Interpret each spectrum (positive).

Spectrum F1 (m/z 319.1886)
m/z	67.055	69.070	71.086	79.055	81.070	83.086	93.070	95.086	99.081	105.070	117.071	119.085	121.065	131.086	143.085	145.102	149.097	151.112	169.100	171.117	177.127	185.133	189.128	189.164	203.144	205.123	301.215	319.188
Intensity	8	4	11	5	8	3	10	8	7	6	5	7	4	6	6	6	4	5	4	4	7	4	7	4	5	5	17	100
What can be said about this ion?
Best ion formula, uncertain: C17H28NaO4+. This ion alone may not settle the call. Estimated probability 0.87. RT 339 s.
Annotated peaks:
- 67.055 C5H7+
- 69.070 C5H9+
- 71.086 C5H11+
- 79.055 C6H7+
- 81.070 C6H9+
- 83.086 C6H11+
- 93.070 C7H9+
- 95.086 C7H11+
- 99.081 C6H11O+
- 105.070 C8H9+
- 117.071 C9H9+
- 119.085 C9H11+
- 121.065 C8H9O+ loss of C9H19NaO3
- 131.086 C10H11+ loss of C7H17NaO4
- 143.085 C11H11+ loss of C6H17NaO4
- 145.102 C11H13+ loss of C6H15NaO4
- 149.097 C10H13O+ loss of C7H15NaO3
- 151.112 C10H15O+ loss of C7H13NaO3
- 169.100 C13H13+ loss of C4H15NaO4
- 171.117 C13H15+ loss of C4H13NaO4
- 177.127 C12H17O+ loss of C5H11NaO3
- 185.133 C14H17+ loss of C3H11NaO4
- 189.128 C13H17O+ loss of C4H11NaO3
- 189.164 C14H21+ loss of C3H7NaO4
- 203.144 C14H19O+ loss of C3H9NaO3
- 205.123 C13H17O2+ loss of C4H11NaO2
- 319.188 C17H28NaO4+ precursor

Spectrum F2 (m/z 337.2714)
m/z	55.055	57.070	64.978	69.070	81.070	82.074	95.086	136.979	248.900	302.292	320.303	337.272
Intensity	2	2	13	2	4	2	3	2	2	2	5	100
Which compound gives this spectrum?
Best ion formula, uncertain: C19H38NaO3+. This ion alone may not settle the call. RT 438 s.

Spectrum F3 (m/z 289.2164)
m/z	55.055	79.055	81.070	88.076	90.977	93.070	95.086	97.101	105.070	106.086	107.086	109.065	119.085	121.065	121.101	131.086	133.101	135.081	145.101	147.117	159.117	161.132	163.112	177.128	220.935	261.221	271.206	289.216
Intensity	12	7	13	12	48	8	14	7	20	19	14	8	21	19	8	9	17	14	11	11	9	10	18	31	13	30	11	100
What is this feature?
Composition C19H29O2+; not identified further. Estimated probability 1.00. RT 333 s.
Annotated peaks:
- 55.055 C4H7+
- 79.055 C6H7+
- 81.070 C6H9+
- 93.070 C7H9+ loss of C12H20O2
- 95.086 C7H11+ loss of C12H18O2
- 97.101 C7H13+ loss of C12H16O2
- 105.070 C8H9+ loss of C11H20O2
- 107.086 C8H11+ loss of C11H18O2
- 109.065 C7H9O+ loss of C12H20O
- 119.085 C9H11+ loss of C10H18O2
- 121.065 C8H9O+ loss of C11H20O
- 121.101 C9H13+ loss of C10H16O2
- 131.086 C10H11+ loss of C9H18O2
- 133.101 C10H13+ loss of C9H16O2
- 135.081 C9H11O+ loss of C10H18O
- 145.101 C11H13+ loss of C8H16O2
- 147.117 C11H15+ loss of C8H14O2
- 159.117 C12H15+ loss of C7H14O2
- 161.132 C12H17+ loss of C7H12O2
- 163.112 C11H15O+ loss of C8H14O
- 177.128 C12H17O+ loss of C7H12O
- 261.221 C18H29O+ loss of CO
- 271.206 C19H27O+ loss of H2O
- 289.216 C19H29O2+ precursor

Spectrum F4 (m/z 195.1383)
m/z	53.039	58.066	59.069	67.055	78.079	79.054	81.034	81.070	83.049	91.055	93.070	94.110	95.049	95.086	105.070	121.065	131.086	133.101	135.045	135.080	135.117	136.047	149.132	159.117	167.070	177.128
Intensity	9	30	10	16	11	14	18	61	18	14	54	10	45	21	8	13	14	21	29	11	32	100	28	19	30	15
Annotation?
Composition C12H19O2+; not identified further. Estimated probability 1.00. RT 346 s.
Annotated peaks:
- 53.039 C4H5+ loss of C8H14O2
- 67.055 C5H7+ loss of C7H12O2
- 79.054 C6H7+ loss of C6H12O2
- 81.034 C5H5O+ loss of C7H14O
- 81.070 C6H9+ loss of C6H10O2
- 83.049 C5H7O+ loss of C7H12O
- 91.055 C7H7+ loss of C5H12O2
- 93.070 C7H9+ loss of C5H10O2
- 95.049 C6H7O+ loss of C6H12O
- 95.086 C7H11+ loss of C5H8O2
- 105.070 C8H9+ loss of C4H10O2
- 121.065 C8H9O+ loss of C4H10O
- 131.086 C10H11+ loss of C2H8O2
- 133.101 C10H13+ loss of C2H6O2
- 135.080 C9H11O+ loss of C3H8O
- 135.117 C10H15+ loss of C2H4O2
- 149.132 C11H17+ loss of CH2O2
- 159.117 C12H15+ loss of 2 H2O
- 177.128 C12H17O+ loss of H2O

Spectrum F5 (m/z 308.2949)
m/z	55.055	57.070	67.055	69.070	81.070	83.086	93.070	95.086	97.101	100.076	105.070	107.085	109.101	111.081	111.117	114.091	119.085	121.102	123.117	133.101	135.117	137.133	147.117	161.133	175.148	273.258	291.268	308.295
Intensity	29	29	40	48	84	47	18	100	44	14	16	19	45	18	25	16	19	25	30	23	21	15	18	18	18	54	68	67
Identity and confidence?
Ion C20H38NO+, likely [M+H]+ of C20H37NO; structure open. Estimated probability 0.87. RT 401 s.
Annotated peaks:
- 55.055 C4H7+
- 57.070 C4H9+
- 67.055 C5H7+
- 69.070 C5H9+
- 81.070 C6H9+
- 83.086 C6H11+
- 93.070 C7H9+
- 95.086 C7H11+
- 97.101 C7H13+
- 100.076 C5H10NO+
- 105.070 C8H9+
- 107.085 C8H11+
- 109.101 C8H13+ loss of C12H25NO
- 111.081 C7H11O+ loss of C13H27N
- 111.117 C8H15+ loss of C12H23NO
- 114.091 C6H12NO+ loss of C14H26
- 119.085 C9H11+ loss of C11H27NO
- 121.102 C9H13+ loss of C11H25NO
- 123.117 C9H15+ loss of C11H23NO
- 133.101 C10H13+ loss of C10H25NO
- 135.117 C10H15+ loss of C10H23NO
- 137.133 C10H17+ loss of C10H21NO
- 147.117 C11H15+ loss of C9H23NO
- 161.133 C12H17+ loss of C8H21NO
- 273.258 C20H33+ loss of H2O + NH3
- 291.268 C20H35O+ loss of NH3
- 308.295 C20H38NO+ precursor

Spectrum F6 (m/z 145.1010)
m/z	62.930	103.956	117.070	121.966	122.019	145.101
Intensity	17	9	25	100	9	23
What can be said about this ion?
Composition C11H13+; not identified further. A better scan would help confirm this. Much of the strong signal is not assigned to this ion. RT 444 s.

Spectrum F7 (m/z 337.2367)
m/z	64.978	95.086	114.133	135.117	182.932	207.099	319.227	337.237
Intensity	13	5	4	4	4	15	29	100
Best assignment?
Composition C20H33O4+; not identified further. A better scan would help confirm this. Estimated probability 0.91. RT 412 s.
Annotated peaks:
- 95.086 C7H11+
- 135.117 C10H15+
- 319.227 C20H31O3+ loss of H2O
- 337.237 C20H33O4+ precursor

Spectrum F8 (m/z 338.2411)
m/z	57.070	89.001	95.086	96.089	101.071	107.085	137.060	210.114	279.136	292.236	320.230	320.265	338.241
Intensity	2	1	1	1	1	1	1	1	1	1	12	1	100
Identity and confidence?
Best ion formula, uncertain: C20H33O4+. The selected precursor is its M+1 isotope peak. RT 350 s.

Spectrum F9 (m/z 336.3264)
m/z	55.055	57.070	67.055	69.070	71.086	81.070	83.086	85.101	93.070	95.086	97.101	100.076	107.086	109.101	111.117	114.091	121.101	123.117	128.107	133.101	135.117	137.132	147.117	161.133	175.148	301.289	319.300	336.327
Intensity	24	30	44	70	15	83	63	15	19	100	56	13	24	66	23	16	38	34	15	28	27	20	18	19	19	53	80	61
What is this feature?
A weak lead: FA 22:2 amide, C22H41NO, [M+H]+. Estimated probability 0.92. RT 433 s.
Annotated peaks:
- 55.055 C4H7+
- 57.070 C4H9+
- 67.055 C5H7+
- 69.070 C5H9+
- 71.086 C5H11+
- 81.070 C6H9+
- 83.086 C6H11+
- 85.101 C6H13+
- 93.070 C7H9+
- 95.086 C7H11+
- 97.101 C7H13+
- 100.076 C5H10NO+
- 107.086 C8H11+
- 109.101 C8H13+
- 111.117 C8H15+
- 114.091 C6H12NO+
- 121.101 C9H13+
- 123.117 C9H15+
- 128.107 C7H14NO+
- 133.101 C10H13+
- 135.117 C10H15+
- 137.132 C10H17+ loss of C12H25NO
- 147.117 C11H15+ loss of C11H27NO
- 161.133 C12H17+ loss of C10H25NO
- 175.148 C13H19+ loss of C9H23NO
- 301.289 C22H37+ loss of H2O + NH3
- 319.300 C22H39O+ loss of NH3
- 336.327 C22H42NO+ precursor

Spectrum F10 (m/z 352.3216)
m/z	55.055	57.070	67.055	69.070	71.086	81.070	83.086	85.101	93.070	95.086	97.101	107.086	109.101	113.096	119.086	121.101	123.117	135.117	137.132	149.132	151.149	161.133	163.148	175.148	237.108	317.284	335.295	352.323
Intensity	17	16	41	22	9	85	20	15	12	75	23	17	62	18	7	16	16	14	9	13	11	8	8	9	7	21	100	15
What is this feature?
Ion C22H42NO2+, likely [M+NH4]+ of C22H38O2; structure open. Likely class: Fatty Acyls. Estimated probability 0.90. RT 350 s.
Annotated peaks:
- 55.055 C4H7+
- 57.070 C4H9+
- 67.055 C5H7+
- 69.070 C5H9+
- 71.086 C5H11+
- 81.070 C6H9+
- 83.086 C6H11+
- 85.101 C6H13+
- 93.070 C7H9+
- 95.086 C7H11+
- 97.101 C7H13+
- 107.086 C8H11+
- 109.101 C8H13+
- 113.096 C7H13O+
- 119.086 C9H11+
- 121.101 C9H13+
- 123.117 C9H15+
- 135.117 C10H15+
- 137.132 C10H17+
- 149.132 C11H17+
- 151.149 C11H19+
- 161.133 C12H17+ loss of C10H25NO2
- 163.148 C12H19+ loss of C10H23NO2
- 175.148 C13H19+ loss of C9H23NO2
- 317.284 C22H37O+ loss of H2O + NH3
- 335.295 C22H39O2+ loss of NH3
- 352.323 C22H42NO2+ precursor

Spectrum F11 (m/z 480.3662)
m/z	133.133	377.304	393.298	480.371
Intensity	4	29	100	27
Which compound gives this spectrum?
Best ion formula, uncertain: C26H51NNaO5+. This ion alone may not settle the call. Estimated probability 0.55. RT 390 s.
Annotated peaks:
- 377.304 C22H42NaO3+ loss of C4H9NO2
- 393.298 C22H42NaO4+ loss of C4H9NO
- 480.371 C26H51NNaO5+ precursor

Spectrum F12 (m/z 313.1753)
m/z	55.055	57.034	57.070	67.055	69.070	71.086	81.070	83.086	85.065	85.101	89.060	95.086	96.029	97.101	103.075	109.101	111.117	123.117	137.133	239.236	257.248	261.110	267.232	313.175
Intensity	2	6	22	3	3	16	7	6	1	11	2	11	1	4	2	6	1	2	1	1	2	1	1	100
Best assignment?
Small ions: 123.117 C9H15+, 109.101 C8H13+, 103.075 C5H11O2+, 97.101 C7H13+, 95.086 C7H11+, 89.060 C4H9O2+, 85.101 C6H13+, 83.086 C6H11+, 81.070 C6H9+, 71.086 C5H11+, 69.070 C5H9+, 67.055 C5H7+, 57.070 C4H9+, 57.034 C3H5O+. Formula candidates: C15H25N2O5+, score 0.16. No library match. RT 369 s.

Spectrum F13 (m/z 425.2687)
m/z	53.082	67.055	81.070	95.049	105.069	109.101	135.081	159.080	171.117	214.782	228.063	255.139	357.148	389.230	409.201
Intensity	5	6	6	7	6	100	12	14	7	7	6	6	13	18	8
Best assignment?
Best ion formula, uncertain: C27H37O4+. Estimated probability 0.74. RT 370 s.
Annotated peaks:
- 67.055 C5H7+
- 81.070 C6H9+
- 95.049 C6H7O+
- 105.069 C8H9+
- 109.101 C8H13+
- 135.081 C9H11O+
- 159.080 C11H11O+
- 171.117 C13H15+
- 255.139 C17H19O2+ loss of C10H18O2

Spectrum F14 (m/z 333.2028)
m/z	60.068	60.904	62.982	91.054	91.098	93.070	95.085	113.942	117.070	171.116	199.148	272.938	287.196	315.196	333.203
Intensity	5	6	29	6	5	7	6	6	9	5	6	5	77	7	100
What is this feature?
Small ions: 117.070 C9H9+, 95.085 C7H11+, 93.070 C7H9+, 91.054 C7H7+. No formula scored well. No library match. RT 362 s.

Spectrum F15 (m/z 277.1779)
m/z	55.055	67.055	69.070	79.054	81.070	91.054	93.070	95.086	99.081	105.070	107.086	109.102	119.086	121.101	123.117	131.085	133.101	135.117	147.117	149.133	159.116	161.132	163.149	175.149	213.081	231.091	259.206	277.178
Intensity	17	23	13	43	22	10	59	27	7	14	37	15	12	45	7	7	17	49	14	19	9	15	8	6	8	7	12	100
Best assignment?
Best ion formula, uncertain: C15H26NaO3+. Estimated probability 0.67. RT 347 s.
Annotated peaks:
- 55.055 C4H7+
- 67.055 C5H7+
- 69.070 C5H9+
- 79.054 C6H7+ loss of C9H19NaO3
- 81.070 C6H9+ loss of C9H17NaO3
- 91.054 C7H7+ loss of C8H19NaO3
- 93.070 C7H9+ loss of C8H17NaO3
- 95.086 C7H11+ loss of C8H15NaO3
- 99.081 C6H11O+ loss of C9H15NaO2
- 105.070 C8H9+ loss of C7H17NaO3
- 107.086 C8H11+ loss of C7H15NaO3
- 109.102 C8H13+ loss of C7H13NaO3
- 119.086 C9H11+ loss of C6H15NaO3
- 121.101 C9H13+ loss of C6H13NaO3
- 123.117 C9H15+ loss of C6H11NaO3
- 133.101 C10H13+ loss of C5H13NaO3
- 135.117 C10H15+ loss of C5H11NaO3
- 147.117 C11H15+ loss of C4H11NaO3
- 149.133 C11H17+ loss of C4H9NaO3
- 159.116 C12H15+ loss of C3H11NaO3
- 161.132 C12H17+ loss of C3H9NaO3
- 163.149 C12H19+ loss of C3H7NaO3
- 175.149 C13H19+ loss of C2H7NaO3
- 277.178 C15H26NaO3+ precursor

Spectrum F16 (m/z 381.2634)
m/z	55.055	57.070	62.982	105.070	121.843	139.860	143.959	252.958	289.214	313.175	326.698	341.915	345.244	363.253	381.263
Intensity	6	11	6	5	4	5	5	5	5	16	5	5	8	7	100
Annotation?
Best ion formula, uncertain: C22H37O5+. This ion alone may not settle the call. RT 339 s.

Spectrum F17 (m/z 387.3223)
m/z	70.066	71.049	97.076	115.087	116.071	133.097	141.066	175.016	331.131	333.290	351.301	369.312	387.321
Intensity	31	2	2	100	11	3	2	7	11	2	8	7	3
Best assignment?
Tentatively 3-hydroxyhexadecanoyl ornithine, CCCCCCCCCCCCCC(O)CC(=O)NC(CCCN)C(=O)O or a related isomer (C21H42N2O4, [M+H]+). Likely class: Carboxylic acids and derivatives. Estimated probability 0.56. RT 329 s.
Annotated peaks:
- 70.066 C4H8N+
- 115.087 C5H11N2O+
- 116.071 C5H10NO2+
- 351.301 C21H39N2O2+ loss of 2 H2O
- 369.312 C21H41N2O3+ loss of H2O
- 387.321 C21H43N2O4+ precursor
Candidates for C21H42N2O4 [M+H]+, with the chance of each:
- 3-hydroxyhexadecanoyl ornithine, CCCCCCCCCCCCCC(O)CC(=O)NC(CCCN)C(=O)O, p=0.56
- something else, p=0.44

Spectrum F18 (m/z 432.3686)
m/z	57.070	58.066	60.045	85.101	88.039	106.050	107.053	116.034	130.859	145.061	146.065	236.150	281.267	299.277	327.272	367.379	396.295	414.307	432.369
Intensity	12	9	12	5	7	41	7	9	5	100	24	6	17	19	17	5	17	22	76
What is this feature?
Small ions: 145.061 C5H9N2O3+, 116.034 C4H6NO3+, 106.050 C3H8NO3+, 88.039 C3H6NO2+, 85.101 C6H13+, 60.045 C2H6NO+, 58.066 C3H8N+, 57.070 C4H9+. No formula scored well. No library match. RT 379 s.

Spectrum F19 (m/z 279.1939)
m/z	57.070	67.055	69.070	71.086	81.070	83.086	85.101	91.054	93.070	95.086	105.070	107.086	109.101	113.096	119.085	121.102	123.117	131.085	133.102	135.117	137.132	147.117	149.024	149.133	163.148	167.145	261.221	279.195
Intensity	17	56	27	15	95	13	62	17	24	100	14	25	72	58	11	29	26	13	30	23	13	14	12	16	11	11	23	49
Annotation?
Best ion formula, uncertain: C15H28NaO3+. This ion alone may not settle the call. Estimated probability 0.84. RT 357 s.
Annotated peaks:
- 57.070 C4H9+
- 67.055 C5H7+
- 69.070 C5H9+
- 71.086 C5H11+
- 81.070 C6H9+ loss of C9H19NaO3
- 83.086 C6H11+ loss of C9H17NaO3
- 85.101 C6H13+ loss of C9H15NaO3
- 91.054 C7H7+ loss of C8H21NaO3
- 93.070 C7H9+ loss of C8H19NaO3
- 95.086 C7H11+ loss of C8H17NaO3
- 105.070 C8H9+ loss of C7H19NaO3
- 107.086 C8H11+ loss of C7H17NaO3
- 109.101 C8H13+ loss of C7H15NaO3
- 113.096 C7H13O+ loss of C8H15NaO2
- 119.085 C9H11+ loss of C6H17NaO3
- 121.102 C9H13+ loss of C6H15NaO3
- 123.117 C9H15+ loss of C6H13NaO3
- 131.085 C10H11+ loss of C5H17NaO3
- 133.102 C10H13+ loss of C5H15NaO3
- 135.117 C10H15+ loss of C5H13NaO3
- 137.132 C10H17+ loss of C5H11NaO3
- 147.117 C11H15+ loss of C4H13NaO3
- 149.133 C11H17+ loss of C4H11NaO3
- 163.148 C12H19+ loss of C3H9NaO3
- 279.195 C15H28NaO3+ precursor

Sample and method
Source given for the study: environmental samples
Mass spectrometer: Q Exactive
Preparation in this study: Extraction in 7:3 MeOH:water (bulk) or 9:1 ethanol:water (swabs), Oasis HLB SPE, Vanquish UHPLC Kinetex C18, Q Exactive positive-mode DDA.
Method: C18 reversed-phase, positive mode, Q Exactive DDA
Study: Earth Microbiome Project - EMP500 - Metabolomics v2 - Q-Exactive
